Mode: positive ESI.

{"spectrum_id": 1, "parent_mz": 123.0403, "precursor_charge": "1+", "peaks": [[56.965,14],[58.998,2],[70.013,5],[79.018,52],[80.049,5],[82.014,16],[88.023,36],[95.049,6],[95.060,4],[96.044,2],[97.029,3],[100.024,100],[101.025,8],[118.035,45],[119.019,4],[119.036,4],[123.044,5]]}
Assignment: Reads as magnesium adduct ion (MgC4H7N2O+). A better scan would help confirm this. Estimated probability 0.90. Eluted at 16 s.

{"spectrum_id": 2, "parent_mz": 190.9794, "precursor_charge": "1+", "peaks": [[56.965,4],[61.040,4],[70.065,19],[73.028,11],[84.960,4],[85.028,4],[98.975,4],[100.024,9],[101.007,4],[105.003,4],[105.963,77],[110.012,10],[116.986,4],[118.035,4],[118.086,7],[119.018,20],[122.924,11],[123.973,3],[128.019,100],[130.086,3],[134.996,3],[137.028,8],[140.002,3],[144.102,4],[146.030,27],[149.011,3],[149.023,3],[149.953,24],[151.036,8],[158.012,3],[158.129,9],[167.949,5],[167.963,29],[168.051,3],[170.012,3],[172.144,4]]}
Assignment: Likely inorganic or metal-containing ion. A better scan would help confirm this. Estimated probability 0.78. Eluted at 16 s.

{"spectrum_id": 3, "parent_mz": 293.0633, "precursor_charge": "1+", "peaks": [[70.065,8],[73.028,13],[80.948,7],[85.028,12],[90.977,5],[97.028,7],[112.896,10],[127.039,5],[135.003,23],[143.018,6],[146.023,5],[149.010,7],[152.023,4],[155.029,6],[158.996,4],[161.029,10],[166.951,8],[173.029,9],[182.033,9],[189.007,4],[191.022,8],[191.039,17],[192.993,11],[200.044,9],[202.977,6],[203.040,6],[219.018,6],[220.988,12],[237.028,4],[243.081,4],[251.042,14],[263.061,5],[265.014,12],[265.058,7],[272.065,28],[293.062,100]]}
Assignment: By mass alone: 127.039 C6H7O3+, 97.028 C5H5O2+, 85.028 C4H5O2+, 73.028 C3H5O2+, 70.065 C4H8N+. Formula: undetermined. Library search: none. Eluted at 17 s.

{"spectrum_id": 4, "parent_mz": 155.0538, "precursor_charge": "1+", "peaks": [[56.965,3],[57.034,2],[71.940,7],[72.937,2],[73.028,12],[74.096,8],[82.014,14],[83.022,6],[85.028,3],[88.026,3],[93.018,3],[95.021,8,"C2H4N2NaO+ loss of CH4N2O"],[95.060,2],[100.024,68],[101.025,5],[102.024,6],[110.071,30],[111.029,2],[112.967,10],[113.964,4],[114.040,9],[118.035,26],[119.019,3],[119.036,3],[123.039,5],[124.024,5],[130.063,7],[130.977,3],[131.019,2],[131.974,3],[132.051,4],[138.027,6,"C3H5N3NaO2+ loss of NH3"],[141.051,2],[142.035,13],[144.032,2],[155.054,100,"precursor"]]}
Assignment: Ion C3H8N4NaO2+, likely [M+Na]+ of C3H8N4O2; structure open. Estimated probability 0.75. Eluted at 17 s.
Structure candidates for C3H8N4O2 [M+Na]+, most likely first: methylenediurea, NC(=O)NCNC(N)=O: 0.42 | something else: 0.58

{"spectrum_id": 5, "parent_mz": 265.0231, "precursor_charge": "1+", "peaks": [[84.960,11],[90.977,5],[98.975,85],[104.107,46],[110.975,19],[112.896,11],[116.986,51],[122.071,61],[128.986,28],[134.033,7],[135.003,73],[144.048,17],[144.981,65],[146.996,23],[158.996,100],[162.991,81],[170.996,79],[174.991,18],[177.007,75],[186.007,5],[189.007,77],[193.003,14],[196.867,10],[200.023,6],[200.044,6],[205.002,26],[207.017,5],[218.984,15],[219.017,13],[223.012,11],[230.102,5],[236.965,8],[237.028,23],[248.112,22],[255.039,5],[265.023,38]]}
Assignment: Reads as calcium adduct ion (CaC7H13O8+). Estimated probability 0.97. Eluted at 17 s.

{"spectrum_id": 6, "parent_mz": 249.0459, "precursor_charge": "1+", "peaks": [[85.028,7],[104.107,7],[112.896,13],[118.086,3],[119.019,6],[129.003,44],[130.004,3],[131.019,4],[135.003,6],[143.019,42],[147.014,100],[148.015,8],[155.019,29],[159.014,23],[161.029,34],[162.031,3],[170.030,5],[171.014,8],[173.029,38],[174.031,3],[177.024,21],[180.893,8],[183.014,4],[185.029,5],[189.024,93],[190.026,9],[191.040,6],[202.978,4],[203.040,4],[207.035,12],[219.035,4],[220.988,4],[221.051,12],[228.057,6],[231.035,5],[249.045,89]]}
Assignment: Losses from the precursor: CO to 221.051, C2H2O to 207.035, C2H4O2 to 189.024. Formula: undetermined. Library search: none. Eluted at 17 s.

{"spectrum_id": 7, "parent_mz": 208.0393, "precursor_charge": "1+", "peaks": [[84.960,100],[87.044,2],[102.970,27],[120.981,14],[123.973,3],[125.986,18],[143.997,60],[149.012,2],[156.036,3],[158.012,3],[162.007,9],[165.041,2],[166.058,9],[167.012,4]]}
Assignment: Reads as calcium adduct ion (CaC7H10N3O2+). Estimated probability 0.80. Eluted at 17 s.

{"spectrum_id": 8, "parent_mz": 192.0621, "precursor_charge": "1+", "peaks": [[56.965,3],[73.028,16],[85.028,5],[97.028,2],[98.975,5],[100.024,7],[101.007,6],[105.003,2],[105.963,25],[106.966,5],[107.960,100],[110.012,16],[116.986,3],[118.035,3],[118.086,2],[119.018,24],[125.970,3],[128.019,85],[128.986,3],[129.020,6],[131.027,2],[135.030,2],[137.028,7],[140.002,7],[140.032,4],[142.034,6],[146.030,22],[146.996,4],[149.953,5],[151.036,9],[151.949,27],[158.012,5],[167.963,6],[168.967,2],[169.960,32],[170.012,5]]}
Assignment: By mass alone: 85.028 C4H5O2+, 73.028 C3H5O2+. Formula: undetermined. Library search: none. Eluted at 18 s.

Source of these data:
Source given for the study: built environment
Acquired on: Q Exactive
Setting: office building
Material: metal surface swab
Extract: 50% ethanol
Surface location: water_fountain
Method: C18 positive ESI Q Exactive Plus
Project: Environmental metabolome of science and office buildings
